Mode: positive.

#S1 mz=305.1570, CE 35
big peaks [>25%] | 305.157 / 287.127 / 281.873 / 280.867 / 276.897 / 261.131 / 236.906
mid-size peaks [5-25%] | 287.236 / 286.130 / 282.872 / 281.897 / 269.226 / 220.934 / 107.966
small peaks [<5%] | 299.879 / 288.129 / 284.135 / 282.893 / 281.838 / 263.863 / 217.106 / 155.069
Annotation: Best ion formula, uncertain: C12H26NaO7+. Some main peaks are unassigned, so the spectrum may be mixed.

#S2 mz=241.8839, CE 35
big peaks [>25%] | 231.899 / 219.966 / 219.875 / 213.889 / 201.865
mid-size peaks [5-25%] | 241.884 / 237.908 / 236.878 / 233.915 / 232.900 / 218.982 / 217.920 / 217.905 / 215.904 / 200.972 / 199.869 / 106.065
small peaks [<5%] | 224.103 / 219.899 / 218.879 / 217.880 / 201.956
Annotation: Likely inorganic or metal-containing ion.

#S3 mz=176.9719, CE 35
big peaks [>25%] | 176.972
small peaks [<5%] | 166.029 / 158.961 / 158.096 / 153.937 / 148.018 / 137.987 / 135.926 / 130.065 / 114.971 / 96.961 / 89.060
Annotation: Probably not a sample metabolite as such: iron adduct ion, FeC3H7NO4+.

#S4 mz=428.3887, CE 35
big peaks [>25%] | 369.351 [C27H45+] / 165.091
mid-size peaks [5-25%] | 411.361 / 370.355 / 359.028 / 243.210 [C18H27+] / 205.122
small peaks [<5%] | 401.340 / 387.207 / 383.330 / 341.018 / 313.288 / 301.289 / 299.273 / 287.273 / 271.241 / 257.226 [C19H29+] / 229.195 / 219.138 / 203.179 / 189.163 / 163.112
Annotation: Best ion formula, uncertain: C29H50NO+.

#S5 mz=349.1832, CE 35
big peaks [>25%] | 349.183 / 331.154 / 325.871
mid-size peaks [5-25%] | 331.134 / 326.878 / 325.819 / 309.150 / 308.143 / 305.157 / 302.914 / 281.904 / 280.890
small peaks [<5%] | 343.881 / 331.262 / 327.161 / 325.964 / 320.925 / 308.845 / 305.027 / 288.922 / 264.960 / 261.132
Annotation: Best ion formula, uncertain: C14H30NaO8+. Some main peaks are unassigned, so the spectrum may be mixed.

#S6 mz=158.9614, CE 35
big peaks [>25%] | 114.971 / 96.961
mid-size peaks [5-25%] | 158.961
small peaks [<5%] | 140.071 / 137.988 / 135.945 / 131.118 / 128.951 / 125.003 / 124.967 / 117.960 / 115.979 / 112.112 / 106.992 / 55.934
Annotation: Likely inorganic or metal-containing ion.

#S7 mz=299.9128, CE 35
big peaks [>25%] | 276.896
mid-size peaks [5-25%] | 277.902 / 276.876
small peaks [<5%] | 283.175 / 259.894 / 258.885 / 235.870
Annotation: Likely inorganic or metal-containing ion.

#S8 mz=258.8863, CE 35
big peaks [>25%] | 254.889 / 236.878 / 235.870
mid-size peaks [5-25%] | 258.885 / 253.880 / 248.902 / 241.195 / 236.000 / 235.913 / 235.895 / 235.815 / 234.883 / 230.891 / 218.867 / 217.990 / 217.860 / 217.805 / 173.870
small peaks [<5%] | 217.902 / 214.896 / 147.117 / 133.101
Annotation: Likely inorganic or metal-containing ion.

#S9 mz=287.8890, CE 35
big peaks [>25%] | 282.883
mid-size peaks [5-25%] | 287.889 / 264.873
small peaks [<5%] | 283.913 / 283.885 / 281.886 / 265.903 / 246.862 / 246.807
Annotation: Likely inorganic or metal-containing ion.

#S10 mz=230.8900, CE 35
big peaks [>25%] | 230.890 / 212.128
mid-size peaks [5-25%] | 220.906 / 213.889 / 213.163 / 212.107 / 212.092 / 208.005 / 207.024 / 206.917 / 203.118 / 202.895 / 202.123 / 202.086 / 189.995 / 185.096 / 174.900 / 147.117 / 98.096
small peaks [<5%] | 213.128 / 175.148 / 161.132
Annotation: Best ion formula, uncertain: C4HBrNaO5+. This scan alone may not settle the call.

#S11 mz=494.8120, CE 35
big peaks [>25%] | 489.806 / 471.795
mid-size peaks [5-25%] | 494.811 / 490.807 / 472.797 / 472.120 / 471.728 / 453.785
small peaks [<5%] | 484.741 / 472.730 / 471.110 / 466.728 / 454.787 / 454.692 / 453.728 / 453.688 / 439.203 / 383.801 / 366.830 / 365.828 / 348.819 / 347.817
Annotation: Likely inorganic or metal-containing ion.

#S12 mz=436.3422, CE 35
big peaks [>25%] | 391.284 [C24H39O4+]
mid-size peaks [5-25%] | 392.287 / 318.792 / 289.097 / 149.023 [C8H5O3+]
small peaks [<5%] | 425.736 / 417.823 / 413.807 / 413.773 / 412.813 / 409.118 / 408.823 / 393.123 / 389.817 / 365.128 / 336.802 / 324.988 / 307.107 / 279.159 / 243.091 / 213.081 / 159.969
Annotation: Best ion formula, uncertain: C26H46NO4+.

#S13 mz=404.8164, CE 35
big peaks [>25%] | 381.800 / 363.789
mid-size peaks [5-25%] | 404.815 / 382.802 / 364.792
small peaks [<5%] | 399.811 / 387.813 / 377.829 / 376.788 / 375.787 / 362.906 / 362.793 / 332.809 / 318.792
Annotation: Likely inorganic or metal-containing ion.

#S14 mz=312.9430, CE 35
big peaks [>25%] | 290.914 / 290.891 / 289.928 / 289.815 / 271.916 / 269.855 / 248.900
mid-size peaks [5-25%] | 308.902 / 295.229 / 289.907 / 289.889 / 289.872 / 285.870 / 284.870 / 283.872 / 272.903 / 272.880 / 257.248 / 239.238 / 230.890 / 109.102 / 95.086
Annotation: Likely inorganic or metal-containing ion.

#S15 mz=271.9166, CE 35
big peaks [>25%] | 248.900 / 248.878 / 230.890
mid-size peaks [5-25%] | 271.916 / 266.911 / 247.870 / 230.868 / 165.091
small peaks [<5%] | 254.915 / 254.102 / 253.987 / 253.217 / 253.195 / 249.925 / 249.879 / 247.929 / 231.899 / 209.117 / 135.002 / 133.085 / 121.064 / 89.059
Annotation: Likely inorganic or metal-containing ion.

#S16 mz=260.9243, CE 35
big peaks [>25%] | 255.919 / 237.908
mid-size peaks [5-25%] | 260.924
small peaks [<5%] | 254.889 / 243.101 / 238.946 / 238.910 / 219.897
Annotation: Likely inorganic or metal-containing ion.

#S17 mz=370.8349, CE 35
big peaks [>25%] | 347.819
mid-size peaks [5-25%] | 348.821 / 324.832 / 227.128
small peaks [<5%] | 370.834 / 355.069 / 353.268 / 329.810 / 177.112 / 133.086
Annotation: Likely inorganic or metal-containing ion.

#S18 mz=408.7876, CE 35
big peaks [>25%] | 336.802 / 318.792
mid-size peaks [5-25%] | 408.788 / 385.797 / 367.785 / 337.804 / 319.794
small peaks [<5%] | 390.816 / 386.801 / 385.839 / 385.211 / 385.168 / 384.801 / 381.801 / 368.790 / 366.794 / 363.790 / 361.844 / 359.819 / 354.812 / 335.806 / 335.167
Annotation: Likely inorganic or metal-containing ion.

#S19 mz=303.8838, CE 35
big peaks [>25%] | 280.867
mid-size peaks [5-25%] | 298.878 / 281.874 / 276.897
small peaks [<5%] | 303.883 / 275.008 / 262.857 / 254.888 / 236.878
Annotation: Likely inorganic or metal-containing ion.

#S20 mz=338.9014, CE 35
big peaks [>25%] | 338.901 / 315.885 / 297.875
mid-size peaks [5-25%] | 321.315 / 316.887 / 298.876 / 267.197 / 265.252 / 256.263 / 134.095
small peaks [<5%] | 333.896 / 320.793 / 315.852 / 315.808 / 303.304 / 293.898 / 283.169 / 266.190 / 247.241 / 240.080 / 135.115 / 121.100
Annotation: Likely inorganic or metal-containing ion.

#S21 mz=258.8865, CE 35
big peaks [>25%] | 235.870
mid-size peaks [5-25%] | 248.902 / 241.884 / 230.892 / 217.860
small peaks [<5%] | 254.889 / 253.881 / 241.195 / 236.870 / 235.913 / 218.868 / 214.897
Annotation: Likely inorganic or metal-containing ion.

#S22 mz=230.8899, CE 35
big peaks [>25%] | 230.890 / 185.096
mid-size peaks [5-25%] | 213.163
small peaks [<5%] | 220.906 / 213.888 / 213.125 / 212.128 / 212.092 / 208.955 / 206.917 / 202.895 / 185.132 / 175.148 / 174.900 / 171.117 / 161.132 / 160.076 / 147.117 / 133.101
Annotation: Likely inorganic or metal-containing ion.
